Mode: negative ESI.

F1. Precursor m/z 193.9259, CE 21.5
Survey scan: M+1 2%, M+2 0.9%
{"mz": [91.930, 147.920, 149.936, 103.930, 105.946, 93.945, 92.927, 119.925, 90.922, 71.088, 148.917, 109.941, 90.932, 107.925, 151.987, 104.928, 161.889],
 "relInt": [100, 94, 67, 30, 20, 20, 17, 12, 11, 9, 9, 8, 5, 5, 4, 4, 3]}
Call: Likely inorganic or metal-containing ion. Confidence 0.80. Elutes at 1304 s.

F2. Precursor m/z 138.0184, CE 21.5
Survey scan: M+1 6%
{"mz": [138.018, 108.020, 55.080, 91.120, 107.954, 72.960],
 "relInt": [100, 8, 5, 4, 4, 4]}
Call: Likely inorganic or metal-containing ion. This scan alone may not settle the call. Confidence 0.78. Elutes at 1308 s.

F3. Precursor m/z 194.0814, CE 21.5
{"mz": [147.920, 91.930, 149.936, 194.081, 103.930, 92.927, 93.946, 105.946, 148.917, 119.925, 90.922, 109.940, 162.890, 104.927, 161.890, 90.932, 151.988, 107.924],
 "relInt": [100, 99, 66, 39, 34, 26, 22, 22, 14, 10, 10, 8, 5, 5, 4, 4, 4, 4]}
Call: Likely inorganic or metal-containing ion. Confidence 0.80. The spectrum may be mixed. Elutes at 1308 s.

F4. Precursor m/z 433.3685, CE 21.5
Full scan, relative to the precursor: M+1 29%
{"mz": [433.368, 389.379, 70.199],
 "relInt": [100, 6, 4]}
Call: Ion formula C28H49O3-; adduct and structure open. This scan alone may not settle the call. Confidence 0.96. Elutes at 1308 s.

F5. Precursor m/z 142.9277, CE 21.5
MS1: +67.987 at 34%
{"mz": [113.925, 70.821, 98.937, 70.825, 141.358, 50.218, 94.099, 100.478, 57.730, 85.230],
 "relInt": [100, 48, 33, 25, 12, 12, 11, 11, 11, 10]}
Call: Likely inorganic or metal-containing ion. This scan alone may not settle the call. Confidence 0.78. Elutes at 1308 s.

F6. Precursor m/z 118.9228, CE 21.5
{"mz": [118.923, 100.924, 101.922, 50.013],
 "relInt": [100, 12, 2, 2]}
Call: Likely inorganic or metal-containing ion. This scan alone may not settle the call. Confidence 0.78. The spectrum may be mixed. Elutes at 1309 s.

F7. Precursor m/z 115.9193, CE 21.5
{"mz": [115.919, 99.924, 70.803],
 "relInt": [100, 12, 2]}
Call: Likely inorganic or metal-containing ion. This scan alone may not settle the call. Confidence 0.78. Elutes at 1312 s.

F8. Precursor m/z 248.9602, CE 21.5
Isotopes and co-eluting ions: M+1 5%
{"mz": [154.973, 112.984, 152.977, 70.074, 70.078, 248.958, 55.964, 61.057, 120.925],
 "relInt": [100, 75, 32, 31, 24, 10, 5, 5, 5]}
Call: Likely inorganic or metal-containing ion. Confidence 0.80. Elutes at 1312 s.

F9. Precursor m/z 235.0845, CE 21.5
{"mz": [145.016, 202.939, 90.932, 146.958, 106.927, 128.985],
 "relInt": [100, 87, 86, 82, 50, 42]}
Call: Likely inorganic or metal-containing ion. This scan alone may not settle the call. Confidence 0.78. Elutes at 1313 s.

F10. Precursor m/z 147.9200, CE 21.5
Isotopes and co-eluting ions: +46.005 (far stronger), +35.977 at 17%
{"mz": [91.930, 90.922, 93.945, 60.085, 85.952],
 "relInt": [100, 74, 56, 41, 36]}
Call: Likely inorganic or metal-containing ion. Confidence 0.65. Elutes at 1313 s.

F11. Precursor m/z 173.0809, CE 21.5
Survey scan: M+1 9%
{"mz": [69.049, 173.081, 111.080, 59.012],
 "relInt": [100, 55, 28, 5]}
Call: Likely inorganic or metal-containing ion. This scan alone may not settle the call. Confidence 0.78. Elutes at 1313 s.

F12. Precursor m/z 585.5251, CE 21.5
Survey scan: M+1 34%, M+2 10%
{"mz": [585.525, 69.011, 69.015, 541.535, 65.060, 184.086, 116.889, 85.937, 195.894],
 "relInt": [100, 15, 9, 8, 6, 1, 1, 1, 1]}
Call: Ion formula probably C39H69O3-. This scan alone may not settle the call. Elutes at 1314 s.

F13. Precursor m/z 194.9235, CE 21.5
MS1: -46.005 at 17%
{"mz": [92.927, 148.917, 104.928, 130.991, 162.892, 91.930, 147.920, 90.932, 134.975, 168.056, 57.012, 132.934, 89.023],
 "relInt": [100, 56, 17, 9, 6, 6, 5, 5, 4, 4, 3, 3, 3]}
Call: Likely inorganic or metal-containing ion. Confidence 0.80. Elutes at 1314 s.

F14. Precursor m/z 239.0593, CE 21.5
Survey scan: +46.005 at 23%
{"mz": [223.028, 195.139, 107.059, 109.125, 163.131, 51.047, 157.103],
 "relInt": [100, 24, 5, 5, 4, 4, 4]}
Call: Tentative formulas, best first: C11H12ClN2O2- (score 0.13, explains 39%); C8H15O6S- (score 0.10, explains 39%). Elutes at 1314 s.

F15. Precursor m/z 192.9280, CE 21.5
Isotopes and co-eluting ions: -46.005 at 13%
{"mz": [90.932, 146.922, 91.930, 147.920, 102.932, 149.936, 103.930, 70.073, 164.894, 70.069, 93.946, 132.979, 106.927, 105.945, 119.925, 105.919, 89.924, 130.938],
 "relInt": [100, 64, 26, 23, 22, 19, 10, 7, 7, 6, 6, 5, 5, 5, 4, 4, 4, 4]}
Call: Likely inorganic or metal-containing ion. Confidence 0.80. Elutes at 1316 s.

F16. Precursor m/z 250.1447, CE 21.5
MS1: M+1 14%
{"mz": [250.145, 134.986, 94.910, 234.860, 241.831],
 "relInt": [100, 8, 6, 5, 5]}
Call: Likely inorganic or metal-containing ion. This scan alone may not settle the call. Confidence 0.78. Elutes at 1316 s.

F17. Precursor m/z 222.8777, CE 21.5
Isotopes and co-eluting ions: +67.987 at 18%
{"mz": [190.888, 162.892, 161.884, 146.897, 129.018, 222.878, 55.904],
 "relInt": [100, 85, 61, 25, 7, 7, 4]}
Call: Likely inorganic or metal-containing ion. Confidence 0.80. Elutes at 1316 s.

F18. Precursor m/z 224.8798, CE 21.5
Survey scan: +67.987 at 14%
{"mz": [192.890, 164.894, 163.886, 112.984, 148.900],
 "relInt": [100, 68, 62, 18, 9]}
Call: Likely inorganic or metal-containing ion. Confidence 0.80. Elutes at 1318 s.

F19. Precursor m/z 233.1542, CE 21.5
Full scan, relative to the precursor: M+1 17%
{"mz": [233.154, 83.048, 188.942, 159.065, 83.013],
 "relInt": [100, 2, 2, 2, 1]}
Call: Likely inorganic or metal-containing ion. This scan alone may not settle the call. Confidence 0.78. Elutes at 1319 s.

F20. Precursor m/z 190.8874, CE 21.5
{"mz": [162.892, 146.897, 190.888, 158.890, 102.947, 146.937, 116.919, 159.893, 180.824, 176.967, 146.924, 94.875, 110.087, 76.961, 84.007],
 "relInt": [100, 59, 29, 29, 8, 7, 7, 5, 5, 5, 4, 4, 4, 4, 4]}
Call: Likely inorganic or metal-containing ion. Confidence 0.80. The spectrum may be mixed. Elutes at 1319 s.

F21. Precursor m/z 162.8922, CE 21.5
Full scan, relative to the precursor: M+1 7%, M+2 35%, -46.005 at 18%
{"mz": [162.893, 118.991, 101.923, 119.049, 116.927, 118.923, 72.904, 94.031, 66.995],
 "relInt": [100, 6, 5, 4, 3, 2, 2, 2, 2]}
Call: Likely inorganic or metal-containing ion. This scan alone may not settle the call. Confidence 0.78. Elutes at 1321 s.

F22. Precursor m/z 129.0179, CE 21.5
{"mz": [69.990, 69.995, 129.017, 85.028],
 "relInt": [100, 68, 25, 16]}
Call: Likely inorganic or metal-containing ion. This scan alone may not settle the call. Confidence 0.78. The spectrum may be mixed. Elutes at 1321 s.

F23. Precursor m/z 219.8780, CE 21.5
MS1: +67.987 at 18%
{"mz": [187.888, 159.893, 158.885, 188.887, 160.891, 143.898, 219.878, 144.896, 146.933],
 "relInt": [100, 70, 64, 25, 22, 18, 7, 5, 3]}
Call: Likely inorganic or metal-containing ion. Confidence 0.80. Elutes at 1321 s.

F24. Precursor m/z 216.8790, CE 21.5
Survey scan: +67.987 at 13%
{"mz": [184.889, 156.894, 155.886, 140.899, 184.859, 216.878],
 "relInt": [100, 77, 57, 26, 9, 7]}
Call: Likely inorganic or metal-containing ion. Confidence 0.80. Elutes at 1321 s.

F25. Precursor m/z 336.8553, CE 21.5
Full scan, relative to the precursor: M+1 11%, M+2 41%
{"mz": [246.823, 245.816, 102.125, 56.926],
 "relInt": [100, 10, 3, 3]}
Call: Likely inorganic or metal-containing ion. Confidence 0.65. Elutes at 1321 s.

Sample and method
Source: Solanum lycopersicum
MS platform: Thermo Q Exactive Plus Orbitrap
Sample metadata: treatment: hypoxia (48 h waterlogging); method: C30 reversed phase, negative mode; material: roots; strain: Moneymaker; extract: isopropanol/chloroform/methanol lipid extraction
Dataset: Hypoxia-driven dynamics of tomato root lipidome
